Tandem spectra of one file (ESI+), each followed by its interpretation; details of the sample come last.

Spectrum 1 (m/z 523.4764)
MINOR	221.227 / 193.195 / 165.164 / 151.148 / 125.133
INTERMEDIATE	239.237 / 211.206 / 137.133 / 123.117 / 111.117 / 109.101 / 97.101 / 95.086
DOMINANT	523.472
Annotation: By mass alone: 151.148 C11H19+, 137.133 C10H17+, 125.133 C9H17+, 123.117 C9H15+, 111.117 C8H15+, 109.101 C8H13+, 97.101 C7H13+, 95.086 C7H11+. Formula: undetermined. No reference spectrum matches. Eluted at 57.3 min.

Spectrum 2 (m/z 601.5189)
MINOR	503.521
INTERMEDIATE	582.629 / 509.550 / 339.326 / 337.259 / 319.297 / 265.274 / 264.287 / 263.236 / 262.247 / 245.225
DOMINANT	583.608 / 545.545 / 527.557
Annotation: Tentative composition C39H69O4+. Much of the strong signal is not assigned to this ion. Eluted at 58.5 min.

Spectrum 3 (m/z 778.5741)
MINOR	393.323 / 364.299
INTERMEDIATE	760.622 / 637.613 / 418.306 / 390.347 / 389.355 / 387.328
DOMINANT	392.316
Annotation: Ion formula C45H81NO7P+; adduct and structure open. Likely class: Glycerophospholipids. This scan alone may not settle the call. Confidence 0.98. Eluted at 58.0 min.
Peaks:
  387.328: C26H43O2+
  392.316: C24H42NO3+

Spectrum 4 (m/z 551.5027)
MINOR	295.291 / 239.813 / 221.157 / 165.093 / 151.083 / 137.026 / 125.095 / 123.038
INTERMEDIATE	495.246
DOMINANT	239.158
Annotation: Ion formula C35H67O4+; adduct and structure open. This scan alone may not settle the call. Eluted at 59.9 min.

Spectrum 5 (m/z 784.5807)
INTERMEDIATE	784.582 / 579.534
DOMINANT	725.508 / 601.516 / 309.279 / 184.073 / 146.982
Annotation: Tentative composition C42H84NNaO8P+. Likely class: Glycerophospholipids. Confidence 0.63. Eluted at 59.5 min.
Peaks:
  146.982: C2H5NaO4P+
  309.279: C20H37O2+
  601.516: C37H70NaO4+ (C5H14NO4P lost)
  725.508: C39H75NaO8P+ (C3H9N lost)
  784.582: precursor

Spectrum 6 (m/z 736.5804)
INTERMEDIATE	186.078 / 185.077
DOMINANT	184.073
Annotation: A weak lead: PC O-32:0;O, C40H82NO8P, [M+H]+. Confidence 0.83. Eluted at 59.0 min.
Peaks:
  184.073: C5H15NO4P+

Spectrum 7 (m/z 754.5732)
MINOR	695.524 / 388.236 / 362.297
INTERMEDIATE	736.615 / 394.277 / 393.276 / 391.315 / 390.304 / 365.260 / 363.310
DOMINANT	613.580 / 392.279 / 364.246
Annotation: Tentative composition C43H81NO7P+. Confidence 0.76. Eluted at 58.8 min.
Peaks:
  392.279: C23H38NO4+
  393.276: C20H42O5P+

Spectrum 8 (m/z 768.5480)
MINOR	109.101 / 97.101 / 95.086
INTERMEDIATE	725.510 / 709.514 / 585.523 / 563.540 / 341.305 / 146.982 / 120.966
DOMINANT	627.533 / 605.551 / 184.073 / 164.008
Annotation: By mass alone: 109.101 C8H13+, 97.101 C7H13+, 95.086 C7H11+. Formula: undetermined. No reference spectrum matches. Eluted at 59.0 min.

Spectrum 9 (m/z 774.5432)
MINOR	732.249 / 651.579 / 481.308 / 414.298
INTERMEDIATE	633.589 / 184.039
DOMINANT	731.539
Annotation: A weak lead: PE O-38:5, C43H78NO7P, [M+Na]+. Another ion of the same compound would help confirm this. Confidence 0.55. Eluted at 57.7 min.
Peaks:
  184.039: C11H6NO2+
  731.539: C42H77NaO6P+ (HNCO lost)

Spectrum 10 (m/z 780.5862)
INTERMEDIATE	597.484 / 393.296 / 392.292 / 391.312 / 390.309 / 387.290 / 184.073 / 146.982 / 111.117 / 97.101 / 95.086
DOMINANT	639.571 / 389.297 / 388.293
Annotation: By mass alone: 111.117 C8H15+, 97.101 C7H13+, 95.086 C7H11+. Formula: undetermined. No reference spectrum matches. Eluted at 58.2 min.

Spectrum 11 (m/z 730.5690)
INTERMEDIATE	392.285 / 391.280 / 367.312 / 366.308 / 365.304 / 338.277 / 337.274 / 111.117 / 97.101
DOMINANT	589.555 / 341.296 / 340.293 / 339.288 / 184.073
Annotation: By mass alone: 111.117 C8H15+, 97.101 C7H13+. Formula: undetermined. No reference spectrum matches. Eluted at 58.1 min.

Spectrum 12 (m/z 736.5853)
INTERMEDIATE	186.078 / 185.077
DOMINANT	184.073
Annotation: A weak lead: PC O-32:0;O, C40H82NO8P, [M+H]+. Confidence 0.83. Eluted at 58.0 min.
Peaks:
  184.073: C5H15NO4P+

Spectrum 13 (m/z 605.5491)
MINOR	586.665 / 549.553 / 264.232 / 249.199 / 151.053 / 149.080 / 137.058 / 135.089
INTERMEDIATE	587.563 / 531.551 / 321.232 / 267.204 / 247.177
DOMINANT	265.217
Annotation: Ion C39H73O4+, likely [M+H-H2O]+ of C39H74O5; structure open. Likely class: Glycerolipids. This scan alone may not settle the call. Confidence 0.88. Eluted at 58.4 min.
Peaks:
  265.217: C17H29O2+
  531.551: C37H71O+ (C2H2O3 lost)

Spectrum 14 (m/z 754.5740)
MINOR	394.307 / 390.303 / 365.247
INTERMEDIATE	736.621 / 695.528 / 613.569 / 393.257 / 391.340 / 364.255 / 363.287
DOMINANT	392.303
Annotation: Tentative composition C43H81NO7P+. Eluted at 59.9 min.

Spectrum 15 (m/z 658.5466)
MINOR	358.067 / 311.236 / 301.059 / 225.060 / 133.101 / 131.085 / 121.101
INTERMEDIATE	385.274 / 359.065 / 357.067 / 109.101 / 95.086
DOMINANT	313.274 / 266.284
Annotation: By mass alone: 133.101 C10H13+, 131.085 C10H11+, 121.101 C9H13+, 109.101 C8H13+, 95.086 C7H11+. Formula: undetermined. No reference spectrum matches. Eluted at 57.3 min.

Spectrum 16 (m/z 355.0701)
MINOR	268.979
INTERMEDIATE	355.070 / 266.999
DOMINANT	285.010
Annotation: Reads as siloxane background ion. Confidence 0.95. Eluted at 59.4 min.

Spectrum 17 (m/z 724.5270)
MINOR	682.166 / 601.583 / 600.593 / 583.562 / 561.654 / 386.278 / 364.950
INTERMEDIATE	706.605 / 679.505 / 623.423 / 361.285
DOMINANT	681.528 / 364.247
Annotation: Ion formula C39H76NNaO7P+; adduct and structure open. This scan alone may not settle the call. Eluted at 58.0 min.

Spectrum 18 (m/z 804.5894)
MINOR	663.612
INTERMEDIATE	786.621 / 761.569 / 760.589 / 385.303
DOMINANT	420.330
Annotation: Ion formula C47H83NO7P+; adduct and structure open. This scan alone may not settle the call. Eluted at 59.9 min.

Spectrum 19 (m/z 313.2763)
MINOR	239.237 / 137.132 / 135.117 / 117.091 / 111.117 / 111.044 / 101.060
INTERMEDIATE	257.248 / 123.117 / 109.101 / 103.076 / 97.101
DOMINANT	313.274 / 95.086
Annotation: By mass alone: 111.117 C8H15+, 111.044 C6H7O2+, 109.101 C8H13+, 103.076 C5H11O2+, 101.060 C5H9O2+, 97.101 C7H13+, 95.086 C7H11+. Formula: undetermined. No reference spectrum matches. Eluted at 57.4 min.

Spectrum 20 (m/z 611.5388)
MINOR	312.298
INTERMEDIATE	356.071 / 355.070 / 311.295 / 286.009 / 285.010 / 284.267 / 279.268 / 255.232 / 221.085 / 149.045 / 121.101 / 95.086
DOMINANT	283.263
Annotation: By mass alone: 121.101 C9H13+, 95.086 C7H11+. Formula: undetermined. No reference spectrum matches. Eluted at 57.0 min.

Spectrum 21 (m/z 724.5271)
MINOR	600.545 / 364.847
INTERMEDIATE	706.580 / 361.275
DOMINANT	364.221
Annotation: Tentative composition C41H75NO7P+. Likely class: Glycerophospholipids. Confidence 0.89. Eluted at 56.4 min.
Peaks:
  361.275: C23H37O3+

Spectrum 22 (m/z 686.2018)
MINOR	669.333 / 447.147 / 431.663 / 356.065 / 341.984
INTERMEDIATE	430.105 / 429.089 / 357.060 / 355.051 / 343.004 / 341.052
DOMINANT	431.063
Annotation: Reads as siloxane background ion. This scan alone may not settle the call. Confidence 0.93. Eluted at 60.1 min.

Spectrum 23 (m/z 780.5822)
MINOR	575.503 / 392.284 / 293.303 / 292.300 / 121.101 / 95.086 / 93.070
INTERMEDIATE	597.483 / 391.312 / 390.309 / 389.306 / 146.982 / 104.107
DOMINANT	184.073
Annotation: Tentative composition C45H81NO7P+. What was isolated is the M+2 isotope of that ion. Confidence 0.61. Eluted at 57.2 min.

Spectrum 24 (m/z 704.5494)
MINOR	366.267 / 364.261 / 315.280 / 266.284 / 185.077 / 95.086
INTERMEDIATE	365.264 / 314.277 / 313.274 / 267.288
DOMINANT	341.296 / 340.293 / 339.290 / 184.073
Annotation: By mass alone: 95.086 C7H11+. Formula: undetermined. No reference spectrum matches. Eluted at 57.2 min.

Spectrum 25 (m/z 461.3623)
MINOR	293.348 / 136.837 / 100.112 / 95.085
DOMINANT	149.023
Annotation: Ion C29H49O4+, likely [M+H]+ of C29H48O4; structure open. Likely class: Benzene and substituted derivatives. Confidence 0.90. Eluted at 58.6 min.
Peaks:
  95.085: C7H11+
  149.023: C8H5O3+
Chance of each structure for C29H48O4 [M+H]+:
  1-O-decyl 2-O-undecyl benzene-1,2-dicarboxylate, CCCCCCCCCCCOC(=O)c1ccccc1C(=O)OCCCCCCCCCC: 16%
  2-henicosoxycarbonylbenzoic acid, CCCCCCCCCCCCCCCCCCCCCOC(=O)c1ccccc1C(=O)O: 10%
  2-O-heptan-2-yl 1-O-tetradecyl benzene-1,2-dicarboxylate, CCCCCCCCCCCCCCOC(=O)c1ccccc1C(=O)OC(C)CCCCC: 3%
  something else: 71%

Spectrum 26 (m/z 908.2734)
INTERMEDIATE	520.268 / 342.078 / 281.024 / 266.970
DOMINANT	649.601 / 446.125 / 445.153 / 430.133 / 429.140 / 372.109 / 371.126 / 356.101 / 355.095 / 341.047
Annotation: Reads as siloxane background ion. This scan alone may not settle the call. Confidence 0.93. Eluted at 60.2 min.

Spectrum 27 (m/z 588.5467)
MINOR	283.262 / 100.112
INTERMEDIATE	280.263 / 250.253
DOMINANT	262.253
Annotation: By mass alone: 100.112 C6H14N+. Candidate ion formulas, none certain: C35H75NO3P+ 0.13; C37H70N3O2+ 0.09. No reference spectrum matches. Eluted at 60.0 min.

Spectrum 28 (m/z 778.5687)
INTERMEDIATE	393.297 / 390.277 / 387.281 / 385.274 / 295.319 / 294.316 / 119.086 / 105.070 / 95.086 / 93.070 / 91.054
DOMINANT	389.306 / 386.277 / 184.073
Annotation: By mass alone: 119.086 C9H11+, 105.070 C8H9+, 95.086 C7H11+, 93.070 C7H9+, 91.054 C7H7+. Commonly read as 91.054 (benzyl or tropylium), though other structures fit. Formula: undetermined. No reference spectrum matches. Eluted at 56.9 min.

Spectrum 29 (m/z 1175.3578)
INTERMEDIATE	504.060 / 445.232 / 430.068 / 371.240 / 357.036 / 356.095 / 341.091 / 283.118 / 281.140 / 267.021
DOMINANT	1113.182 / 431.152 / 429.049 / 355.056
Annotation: Tentative composition C56H64NaO26+. Confidence 0.54. Eluted at 59.1 min.
Peaks:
  281.140: C15H21O5+
  283.118: C14H19O6+
  357.036: C19H10NaO6+
  371.240: C18H36NaO6+
  429.049: C11H18NaO16+
  431.152: C17H28NaO11+

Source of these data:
Source: Mus musculus
Mass spectrometer: LTQ Orbitrap Velos Pro
Preparation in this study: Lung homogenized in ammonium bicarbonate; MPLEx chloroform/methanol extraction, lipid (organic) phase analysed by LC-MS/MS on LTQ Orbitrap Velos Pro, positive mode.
This injection: treatment: mock inoculation (PBS); material: lung; time: 7 days; method: lipidomics LC-MS/MS positive mode, LTQ Orbitrap Velos Pro
Dataset: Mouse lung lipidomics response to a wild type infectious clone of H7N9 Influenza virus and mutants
